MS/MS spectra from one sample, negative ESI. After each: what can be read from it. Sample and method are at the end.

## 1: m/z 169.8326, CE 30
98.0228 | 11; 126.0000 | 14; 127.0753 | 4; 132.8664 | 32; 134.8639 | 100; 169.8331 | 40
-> Likely inorganic or metal-containing ion. It comes off at 12.1 min.

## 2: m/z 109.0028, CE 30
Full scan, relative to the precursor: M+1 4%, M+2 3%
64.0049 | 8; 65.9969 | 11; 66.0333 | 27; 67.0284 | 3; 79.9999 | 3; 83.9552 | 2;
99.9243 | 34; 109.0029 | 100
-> Mass differences fit HNCO to 65.9969. Formula: undetermined. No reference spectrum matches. It comes off at 12.2 min.

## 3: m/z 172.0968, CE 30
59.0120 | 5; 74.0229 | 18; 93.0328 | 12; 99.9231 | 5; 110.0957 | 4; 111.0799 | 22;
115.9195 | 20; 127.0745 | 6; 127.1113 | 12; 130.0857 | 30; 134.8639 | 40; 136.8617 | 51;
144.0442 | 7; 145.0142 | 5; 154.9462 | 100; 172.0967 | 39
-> C8H14NO3-; most likely C8H15NO3 as [M-H]-. No structure assigned. Some main peaks are unassigned, so the spectrum may be mixed. The spectrum may be mixed. It comes off at 12.2 min.

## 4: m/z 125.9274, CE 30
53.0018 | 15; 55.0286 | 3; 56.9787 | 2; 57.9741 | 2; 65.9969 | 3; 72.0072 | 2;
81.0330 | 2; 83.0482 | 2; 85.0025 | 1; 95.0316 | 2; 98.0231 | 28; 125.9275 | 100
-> Formula: undetermined. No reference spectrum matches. The spectrum may be mixed. It comes off at 12.2 min.

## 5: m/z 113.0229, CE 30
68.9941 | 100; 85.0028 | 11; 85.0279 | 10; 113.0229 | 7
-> C5H5O3-; most likely C5H6O3 as [M-H]-. No structure assigned. Some main peaks are unassigned, so the spectrum may be mixed. The spectrum may be mixed. It comes off at 12.1 min.

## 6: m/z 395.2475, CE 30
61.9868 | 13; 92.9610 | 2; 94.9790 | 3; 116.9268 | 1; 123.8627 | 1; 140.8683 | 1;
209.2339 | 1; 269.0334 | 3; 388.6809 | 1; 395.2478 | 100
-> Candidate ion formulas, none certain: C18H40N2O3PS- (score 0.12, explains 47%). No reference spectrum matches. The spectrum may be mixed. It comes off at 12.3 min.

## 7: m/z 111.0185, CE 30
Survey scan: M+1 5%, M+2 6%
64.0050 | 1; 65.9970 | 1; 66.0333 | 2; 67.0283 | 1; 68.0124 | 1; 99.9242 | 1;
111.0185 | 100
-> C4H3N2O2-; most likely C4H4N2O2 as [M-H]-. No structure assigned. It comes off at 12.1 min.
Ranked candidates for C4H4N2O2 [M-H]-: 4-hydroxy-1H-pyrimidin-6-one, O=c1cc(O)nc[nH]1, p=14%; Uracil, O=c1cc[nH]c(=O)[nH]1, p=10%; other, p=76%
Assigned peaks: 111.0185: C4H3N2O2- (precursor); 68.0124: C3H2NO- loss of HNCO; 67.0283: C3H3N2- loss of CO2; 65.9970: C3NO- loss of CH3NO

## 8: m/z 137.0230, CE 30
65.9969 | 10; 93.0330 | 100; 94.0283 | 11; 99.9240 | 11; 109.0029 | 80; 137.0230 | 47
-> C7H5O3-; most likely C7H6O3 as [M-H]-. No structure assigned. The spectrum may be mixed. It comes off at 12.2 min.

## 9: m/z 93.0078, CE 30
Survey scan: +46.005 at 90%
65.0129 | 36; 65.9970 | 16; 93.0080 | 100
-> Mass differences fit HCN to 65.9970, CO to 65.0129. Formula: undetermined. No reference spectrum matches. It comes off at 12.2 min.

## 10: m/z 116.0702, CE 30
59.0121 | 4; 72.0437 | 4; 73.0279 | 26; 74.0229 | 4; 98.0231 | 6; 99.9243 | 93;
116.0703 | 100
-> Ion formula C5H10NO2-; adduct and structure open. The spectrum may be mixed. It comes off at 12.1 min.

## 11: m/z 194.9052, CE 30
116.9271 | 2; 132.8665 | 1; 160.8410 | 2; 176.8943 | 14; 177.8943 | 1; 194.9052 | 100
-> Likely inorganic or metal-containing ion. It comes off at 12.2 min.

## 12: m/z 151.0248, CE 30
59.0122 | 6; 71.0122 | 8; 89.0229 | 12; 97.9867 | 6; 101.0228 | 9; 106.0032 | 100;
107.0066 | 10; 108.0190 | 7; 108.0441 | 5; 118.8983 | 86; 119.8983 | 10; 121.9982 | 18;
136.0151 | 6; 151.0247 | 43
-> Mass differences fit CH3NO to 106.0032. By mass alone: 89.0229 C3H5O3-, 71.0122 C3H3O2-, 59.0122 C2H3O2-. Formula: undetermined. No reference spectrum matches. The spectrum may be mixed. It comes off at 12.2 min.

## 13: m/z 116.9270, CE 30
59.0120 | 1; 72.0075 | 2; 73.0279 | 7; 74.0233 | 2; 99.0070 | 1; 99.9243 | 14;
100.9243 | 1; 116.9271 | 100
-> Formula: undetermined. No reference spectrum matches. It comes off at 12.2 min.

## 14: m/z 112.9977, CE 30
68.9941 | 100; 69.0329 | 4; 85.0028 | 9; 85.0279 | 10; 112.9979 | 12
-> C3HN2O3-; most likely C3H2N2O3 as [M-H]-. No structure assigned. Some main peaks are unassigned, so the spectrum may be mixed. The spectrum may be mixed. It comes off at 12.1 min.

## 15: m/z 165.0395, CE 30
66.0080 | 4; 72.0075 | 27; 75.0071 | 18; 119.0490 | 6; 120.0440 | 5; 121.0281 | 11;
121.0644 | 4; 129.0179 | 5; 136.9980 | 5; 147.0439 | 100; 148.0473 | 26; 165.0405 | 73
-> Ion formula C5H9O6-; adduct and structure open. The spectrum may be mixed. It comes off at 12.2 min.

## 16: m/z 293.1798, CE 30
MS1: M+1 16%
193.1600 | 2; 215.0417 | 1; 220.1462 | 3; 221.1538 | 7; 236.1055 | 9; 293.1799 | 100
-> Ion formula probably C14H29O4S-. It comes off at 12.2 min.
Ranked candidates for C14H30O4S [M-H]-: sodium-tetradecyl-sulfate, CCCCC(CC)CCC(CC(C)C)OS(=O)(=O)O, p=33%; other, p=67%
Assigned peaks: 293.1799: C14H29O4S- (precursor); 193.1600: C13H21O-

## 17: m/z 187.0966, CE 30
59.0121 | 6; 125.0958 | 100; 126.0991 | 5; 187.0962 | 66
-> C9H15O4-; most likely C9H16O4 as [M-H]-. No structure assigned. A better scan would help confirm this. It comes off at 12.1 min.
Ranked candidates for C9H16O4 [M-H]-: Azelaic acid, O=C(O)CCCCCCCC(=O)O, p=14%; other, p=86%
Assigned peaks: 187.0962: C9H15O4- (precursor); 125.0958: C8H13O- loss of CH2O3; 59.0121: C2H3O2-

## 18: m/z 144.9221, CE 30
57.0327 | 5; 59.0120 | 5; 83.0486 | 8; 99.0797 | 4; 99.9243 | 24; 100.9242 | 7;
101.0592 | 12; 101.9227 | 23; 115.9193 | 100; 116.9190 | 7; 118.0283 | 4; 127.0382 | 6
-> Probably not a sample metabolite as such: iron adduct ion, FeC2HO4-. It comes off at 12.2 min.

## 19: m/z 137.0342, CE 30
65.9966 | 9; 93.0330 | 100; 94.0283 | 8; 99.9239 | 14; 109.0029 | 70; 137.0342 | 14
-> Ion formula probably C6H5N2O2-. A better scan would help confirm this. The spectrum may be mixed. It comes off at 12.3 min.

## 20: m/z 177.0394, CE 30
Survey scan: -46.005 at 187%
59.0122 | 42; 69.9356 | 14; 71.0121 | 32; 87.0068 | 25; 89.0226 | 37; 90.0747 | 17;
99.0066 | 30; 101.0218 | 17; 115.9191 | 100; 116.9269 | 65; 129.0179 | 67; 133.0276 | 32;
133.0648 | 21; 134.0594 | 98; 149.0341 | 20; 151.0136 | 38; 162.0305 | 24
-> By mass alone: 89.0226 C3H5O3-, 87.0068 C3H3O3-, 71.0121 C3H3O2-, 59.0122 C2H3O2-. Often a marker: 89.0226 (lactate); isomers are possible. Formula: undetermined. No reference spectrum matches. It comes off at 12.2 min.

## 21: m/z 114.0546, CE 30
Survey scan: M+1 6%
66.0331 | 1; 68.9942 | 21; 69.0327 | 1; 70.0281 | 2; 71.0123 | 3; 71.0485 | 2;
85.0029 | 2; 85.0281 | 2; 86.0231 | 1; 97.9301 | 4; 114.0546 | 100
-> Ion formula C5H8NO2-; adduct and structure open. It comes off at 12.3 min.

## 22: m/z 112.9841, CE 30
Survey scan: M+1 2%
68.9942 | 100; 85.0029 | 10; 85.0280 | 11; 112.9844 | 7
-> Likely Trifluoroacetic acid, O=C(O)C(F)(F)F (C2HF3O2, [M-H]-). Likely class: Carboxylic acids and derivatives. A better scan would help confirm this. It comes off at 12.3 min.
Ranked candidates for C2HF3O2 [M-H]-: Trifluoroacetic acid, O=C(O)C(F)(F)F, p=77%; other, p=23%
Assigned peaks: 112.9844: C2F3O2- (precursor); 68.9942: CF3- loss of CO2

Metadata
Species: Mus musculus
Mass spectrometer: Thermo Q Exactive Orbitrap
Sample metadata: treatment: unilateral ischemia-reperfusion (UIR); method: negative mode; time: day 21 after surgery; strain: C57BL/6; material: kidney; chromatography: Reversed phase; ACQUITY UPLC® HSS T3 column
Title: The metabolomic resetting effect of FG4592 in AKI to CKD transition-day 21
